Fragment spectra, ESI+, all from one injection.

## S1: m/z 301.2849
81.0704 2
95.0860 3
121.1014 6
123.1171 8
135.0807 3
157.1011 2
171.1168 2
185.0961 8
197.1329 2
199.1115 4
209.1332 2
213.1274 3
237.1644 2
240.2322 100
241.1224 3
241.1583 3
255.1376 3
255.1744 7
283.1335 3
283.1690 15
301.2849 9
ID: Likely formula C17H36N2O2 ([M+H]+, ion C17H37N2O2+). Retention 9.1 min.
Possible structures for C17H36N2O2 [M+H]+ (probability): lauramidopropyl dimethylamine oxide, CCCCCCCCCCCC(=O)NCCC[N+](C)(C)[O-] 0.49; something else 0.51
Fragment ions: 121.1014 C9H13+; 123.1171 C9H15+; 240.2322 C15H30NO+ (loss of C2H7NO); 301.2849 precursor

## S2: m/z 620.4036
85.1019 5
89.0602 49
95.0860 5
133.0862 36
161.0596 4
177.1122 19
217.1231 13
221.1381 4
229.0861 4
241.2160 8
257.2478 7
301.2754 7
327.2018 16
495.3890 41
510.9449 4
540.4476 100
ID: Best ion formula, uncertain: C28H62NO11S+. The call may need more than this one scan. Retention 11.5 min.
Possible structures for C28H58O11S [M+NH4]+ (probability): CCCCCCCCCCCCCCOCCOCCOCCOCCOCCOCCOCCOS(=O)(=O)O 0.51; something else 0.49
Fragment ions: 85.1019 C6H13+; 89.0602 C4H9O2+; 95.0860 C7H11+; 133.0862 C6H13O3+; 161.0596 C10H9O2+; 177.1122 C8H17O4+; 217.1231 C14H17O2+; 221.1381 C10H21O5+; 241.2160 C15H29O2+; 257.2478 C16H33O2+; 327.2018 C14H31O8+; 495.3890 C26H55O8+

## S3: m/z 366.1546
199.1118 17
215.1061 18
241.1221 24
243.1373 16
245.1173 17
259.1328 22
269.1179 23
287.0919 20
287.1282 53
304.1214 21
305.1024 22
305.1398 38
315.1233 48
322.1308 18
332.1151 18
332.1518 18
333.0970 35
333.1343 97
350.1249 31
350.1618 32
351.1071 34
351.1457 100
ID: Best ion formula, uncertain: C18H24NO7+. Retention 4.1 min.

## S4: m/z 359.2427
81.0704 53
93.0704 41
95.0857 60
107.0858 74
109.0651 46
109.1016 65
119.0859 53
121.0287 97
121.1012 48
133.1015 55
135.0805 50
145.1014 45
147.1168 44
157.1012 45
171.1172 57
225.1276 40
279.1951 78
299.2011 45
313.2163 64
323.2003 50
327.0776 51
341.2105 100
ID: Best ion formula, uncertain: C19H35O6+. The call may need more than this one scan. Retention 10.3 min.
Fragment ions: 81.0704 C6H9+; 93.0704 C7H9+; 95.0857 C7H11+; 107.0858 C8H11+; 109.0651 C7H9O+; 109.1016 C8H13+; 119.0859 C9H11+; 121.0287 C7H5O2+; 121.1012 C9H13+; 133.1015 C10H13+; 135.0805 C9H11O+; 145.1014 C11H13+; 147.1168 C11H15+; 157.1012 C12H13+; 171.1172 C13H15+; 279.1951 C17H27O3+ (loss of C2H8O3)

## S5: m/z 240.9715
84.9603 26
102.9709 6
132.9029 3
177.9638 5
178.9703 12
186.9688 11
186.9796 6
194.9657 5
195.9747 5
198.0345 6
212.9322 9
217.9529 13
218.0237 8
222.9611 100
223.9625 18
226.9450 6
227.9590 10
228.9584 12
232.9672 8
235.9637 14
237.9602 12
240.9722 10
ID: Reads as inorganic or metal-containing ion. Retention 0.6 min.

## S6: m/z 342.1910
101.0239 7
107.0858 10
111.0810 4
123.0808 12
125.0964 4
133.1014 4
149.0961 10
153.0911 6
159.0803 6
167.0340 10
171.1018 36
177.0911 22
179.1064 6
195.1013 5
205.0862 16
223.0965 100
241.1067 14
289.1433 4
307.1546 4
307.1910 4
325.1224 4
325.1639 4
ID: Likely formula C17H24O6 ([M+NH4]+, ion C17H28NO6+). Retention 8.8 min.
Fragment ions: 101.0239 C4H5O3+; 107.0858 C8H11+; 111.0810 C7H11O+; 123.0808 C8H11O+; 125.0964 C8H13O+; 133.1014 C10H13+; 149.0961 C10H13O+; 153.0911 C9H13O2+; 159.0803 C11H11O+; 167.0340 C8H7O4+; 171.1018 C9H15O3+; 177.0911 C11H13O2+; 179.1064 C11H15O2+; 195.1013 C11H15O3+; 223.0965 C12H15O4+; 241.1067 C12H17O5+; 289.1433 C17H21O4+ (loss of 2 H2O + NH3); 307.1546 C17H23O5+ (loss of H2O + NH3)

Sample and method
Source given for the study: environmental samples
Mass spectrometer: Q Exactive
Preparation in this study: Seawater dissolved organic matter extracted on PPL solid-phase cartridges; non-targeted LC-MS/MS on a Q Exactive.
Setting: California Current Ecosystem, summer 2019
Extract: PPL solid-phase extraction
Material: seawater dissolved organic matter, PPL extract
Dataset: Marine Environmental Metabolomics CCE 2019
